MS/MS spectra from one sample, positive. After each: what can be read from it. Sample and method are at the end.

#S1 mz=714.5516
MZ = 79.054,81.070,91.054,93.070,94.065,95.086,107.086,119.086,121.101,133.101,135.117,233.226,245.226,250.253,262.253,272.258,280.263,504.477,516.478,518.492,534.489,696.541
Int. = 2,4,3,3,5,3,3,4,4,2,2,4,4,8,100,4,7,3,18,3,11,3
ion = -,-,-,-,C6H8N+,-,-,-,C9H13+,-,-,-,-,C17H32N+,C18H32N+,C16H34NO2+,C18H34NO+,-,C34H62NO2+,-,C34H64NO3+,-
Interpretation: A weak lead: HexCer 34:2;O3, C40H75NO9, [M+H]+. tR 6.3 min.

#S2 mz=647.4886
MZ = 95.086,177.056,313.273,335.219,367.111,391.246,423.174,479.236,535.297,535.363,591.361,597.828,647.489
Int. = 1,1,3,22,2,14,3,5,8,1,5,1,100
ion = -,-,C19H37O3+,C18H32NaO4+,-,C21H36NaO5+,-,-,-,-,-,-,C37H68NaO7+ (precursor)
Interpretation: Ion formula probably C37H68NaO7+. A better scan would help confirm this. tR 6.3 min.

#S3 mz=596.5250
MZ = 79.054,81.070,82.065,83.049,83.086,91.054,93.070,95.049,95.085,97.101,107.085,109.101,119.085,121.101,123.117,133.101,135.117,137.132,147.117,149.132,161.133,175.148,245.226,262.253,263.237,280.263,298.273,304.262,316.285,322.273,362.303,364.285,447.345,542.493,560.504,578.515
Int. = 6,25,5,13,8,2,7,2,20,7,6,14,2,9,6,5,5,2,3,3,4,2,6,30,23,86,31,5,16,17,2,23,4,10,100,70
ion = C6H7+,C6H9+,C5H8N+,C5H7O+,C6H11+,-,C7H9+,-,C7H11+,C7H13+,C8H11+,C8H13+,-,C9H13+,C9H15+,C10H13+,C10H15+,-,-,-,C12H17+,-,C18H29+,C18H32N+,C18H31O+,C18H34NO+,C18H36NO2+,-,C18H38NO3+,C20H36NO2+,-,-,-,C36H64NO2+ (loss of 3 H2O),C36H66NO3+ (loss of 2 H2O),C36H68NO4+ (loss of H2O)
Interpretation: A weak lead: Cer 36:2;O4, C36H69NO5, [M+H]+. tR 6.3 min.

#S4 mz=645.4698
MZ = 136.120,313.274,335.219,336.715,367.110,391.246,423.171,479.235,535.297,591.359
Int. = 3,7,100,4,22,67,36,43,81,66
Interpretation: Ion formula probably C39H65O7+. A better scan would help confirm this. Much of the strong signal is not assigned to this ion. tR 6.3 min.

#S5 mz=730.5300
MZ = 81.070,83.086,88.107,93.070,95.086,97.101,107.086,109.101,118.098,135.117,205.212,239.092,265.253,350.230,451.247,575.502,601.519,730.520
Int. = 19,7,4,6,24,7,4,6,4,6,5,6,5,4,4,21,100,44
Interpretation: Fragments with one fitting formula: 135.117 C10H15+, 109.101 C8H13+, 97.101 C7H13+, 95.086 C7H11+, 93.070 C7H9+, 83.086 C6H11+, 81.070 C6H9+. tR 6.4 min.

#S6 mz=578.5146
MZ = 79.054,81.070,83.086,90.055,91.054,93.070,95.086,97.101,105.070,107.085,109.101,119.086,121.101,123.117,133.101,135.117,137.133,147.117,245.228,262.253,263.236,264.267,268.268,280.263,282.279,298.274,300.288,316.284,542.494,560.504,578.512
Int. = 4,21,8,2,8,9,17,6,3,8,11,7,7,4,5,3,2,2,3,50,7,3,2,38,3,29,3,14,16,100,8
ion = -,C6H9+,C6H11+,-,C7H7+,C7H9+,C7H11+,C7H13+,-,C8H11+,C8H13+,C9H11+,C9H13+,-,C10H13+,-,-,-,-,C18H32N+,C18H31O+,-,-,C18H34NO+,-,C18H36NO2+,-,C18H38NO3+,C36H64NO2+ (loss of 2 H2O),C36H66NO3+ (loss of H2O),C36H68NO4+ (precursor)
Interpretation: Likely formula C36H67NO4 ([M+H]+, ion C36H68NO4+). tR 6.4 min.

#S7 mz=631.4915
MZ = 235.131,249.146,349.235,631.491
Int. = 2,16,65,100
ion = -,C13H22NaO3+,C19H34NaO4+,C37H68NaO6+ (precursor)
Interpretation: Ion formula probably C37H68NaO6+. tR 6.4 min.

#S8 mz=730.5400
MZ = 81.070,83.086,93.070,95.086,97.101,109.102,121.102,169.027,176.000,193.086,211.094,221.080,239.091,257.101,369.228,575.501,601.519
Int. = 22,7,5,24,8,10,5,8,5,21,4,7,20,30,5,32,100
ion = C6H9+,C6H11+,C7H9+,C7H11+,C7H13+,C8H13+,C9H13+,C4H10O5P+,-,C11H13O3+,-,C12H13O4+,C12H15O5+,-,-,C37H67O4+,C39H69O4+
Interpretation: Ion formula probably C40H77NO8P+. A better scan would help confirm this. tR 6.4 min.

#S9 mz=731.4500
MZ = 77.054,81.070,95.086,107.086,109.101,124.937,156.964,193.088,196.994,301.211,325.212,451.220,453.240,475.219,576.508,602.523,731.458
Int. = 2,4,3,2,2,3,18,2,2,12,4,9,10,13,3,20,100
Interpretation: Fragments with one fitting formula: 109.101 C8H13+, 107.086 C8H11+, 95.086 C7H11+, 81.070 C6H9+. tR 6.5 min.

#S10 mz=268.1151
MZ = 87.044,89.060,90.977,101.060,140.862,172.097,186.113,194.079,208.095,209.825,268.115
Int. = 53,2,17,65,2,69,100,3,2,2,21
ion = C4H7O2+,-,-,C5H9O2+,-,C8H14NO3+ (loss of C3H5NaO2),C9H16NO3+ (loss of C2H3NaO2),-,-,-,C11H19NNaO5+ (precursor)
Interpretation: Likely formula C11H19NO5 ([M+Na]+, ion C11H19NNaO5+). Another ion of the same compound would help confirm this. tR 6.5 min.

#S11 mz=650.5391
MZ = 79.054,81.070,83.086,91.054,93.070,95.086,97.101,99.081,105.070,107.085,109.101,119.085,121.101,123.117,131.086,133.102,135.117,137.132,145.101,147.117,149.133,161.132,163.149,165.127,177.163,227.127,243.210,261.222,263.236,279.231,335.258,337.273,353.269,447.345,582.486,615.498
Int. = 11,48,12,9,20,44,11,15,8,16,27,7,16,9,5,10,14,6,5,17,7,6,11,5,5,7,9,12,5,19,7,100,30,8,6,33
ion = C6H7+,C6H9+,C6H11+,C7H7+,C7H9+,C7H11+,C7H13+,C6H11O+,C8H9+,C8H11+,C8H13+,C9H11+,C9H13+,C9H15+,C10H11+,C10H13+,C10H15+,C10H17+,C11H13+,C11H15+,C11H17+,C12H17+,C12H19+,C11H17O+,C13H21+,C12H19O4+,C18H27+,C18H29O+,C18H31O+,C18H31O2+,C21H35O3+,C21H37O3+,C21H37O4+,C28H47O4+,-,C39H67O5+ (loss of H2O + NH3)
Interpretation: Ion formula probably C39H72NO6+. tR 6.6 min.

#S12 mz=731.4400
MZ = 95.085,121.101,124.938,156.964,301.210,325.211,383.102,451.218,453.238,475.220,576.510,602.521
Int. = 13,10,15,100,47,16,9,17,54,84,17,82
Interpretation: Fragments with one fitting formula: 121.101 C9H13+, 95.085 C7H11+. tR 6.6 min.

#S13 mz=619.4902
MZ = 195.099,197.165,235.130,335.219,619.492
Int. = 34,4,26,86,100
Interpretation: Formula candidates: C36H68NaO6+ 0.13. tR 6.6 min.

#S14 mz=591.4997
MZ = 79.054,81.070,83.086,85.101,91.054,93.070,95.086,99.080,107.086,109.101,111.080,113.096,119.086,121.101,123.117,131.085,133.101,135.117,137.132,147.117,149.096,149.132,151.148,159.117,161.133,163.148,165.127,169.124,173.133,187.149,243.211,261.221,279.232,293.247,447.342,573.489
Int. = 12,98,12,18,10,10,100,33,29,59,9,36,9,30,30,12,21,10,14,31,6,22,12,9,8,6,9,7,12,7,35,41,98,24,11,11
ion = C6H7+,C6H9+,C6H11+,C6H13+,C7H7+,C7H9+,C7H11+,C6H11O+,C8H11+,C8H13+,C7H11O+,C7H13O+,C9H11+,C9H13+,C9H15+,C10H11+,C10H13+,C10H15+,C10H17+,C11H15+,C10H13O+,C11H17+,C11H19+,C12H15+,C12H17+,C12H19+,C11H17O+,-,C13H17+,C14H19+,C18H27+,C18H29O+,C18H31O2+,C19H33O2+,-,C37H65O4+ (loss of H2O)
Interpretation: Ion formula probably C37H67O5+. tR 6.6 min.

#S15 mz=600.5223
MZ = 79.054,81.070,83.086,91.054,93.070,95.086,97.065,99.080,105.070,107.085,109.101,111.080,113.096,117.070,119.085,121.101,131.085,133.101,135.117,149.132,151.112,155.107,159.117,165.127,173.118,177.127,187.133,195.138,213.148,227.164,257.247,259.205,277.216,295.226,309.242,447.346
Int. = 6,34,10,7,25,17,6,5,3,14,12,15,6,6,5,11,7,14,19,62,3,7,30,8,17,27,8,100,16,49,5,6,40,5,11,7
ion = C6H7+,C6H9+,C6H11+,C7H7+,C7H9+,C7H11+,C6H9O+,C6H11O+,-,C8H11+,C8H13+,C7H11O+,C7H13O+,C9H9+,C9H11+,C9H13+,C10H11+,C10H13+,C10H15+,C11H17+,-,C9H15O2+,C12H15+,C11H17O+,C9H17O3+,C12H17O+,C10H19O3+,C12H19O2+,C12H21O3+,C13H23O3+,C16H33O2+,C18H27O+,C18H29O2+,C18H31O3+,C19H33O3+,-
Interpretation: Ion formula probably C35H70NO6+. tR 6.7 min.

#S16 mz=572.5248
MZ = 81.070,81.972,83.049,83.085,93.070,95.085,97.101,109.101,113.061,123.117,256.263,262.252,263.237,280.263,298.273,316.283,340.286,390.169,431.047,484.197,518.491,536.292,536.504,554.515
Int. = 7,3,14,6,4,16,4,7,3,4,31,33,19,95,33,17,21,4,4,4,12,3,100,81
ion = C6H9+,-,C5H7O+,C6H11+,C7H9+,C7H11+,-,C8H13+,-,C9H15+,C16H34NO+,C18H32N+,C18H31O+,C18H34NO+,C18H36NO2+,C18H38NO3+,-,-,-,-,C34H64NO2+ (loss of 3 H2O),-,C34H66NO3+ (loss of 2 H2O),C34H68NO4+ (loss of H2O)
Interpretation: A weak lead: Cer 34:0;O4, C34H69NO5, [M+H]+. tR 6.7 min.

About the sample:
Species: Zea mays, Bacillus subtilis
Acquired on: Q-Exactive
Preparation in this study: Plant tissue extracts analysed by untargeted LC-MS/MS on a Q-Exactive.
Time: time point T3
Material: seed
Study: Corn Time Laps II
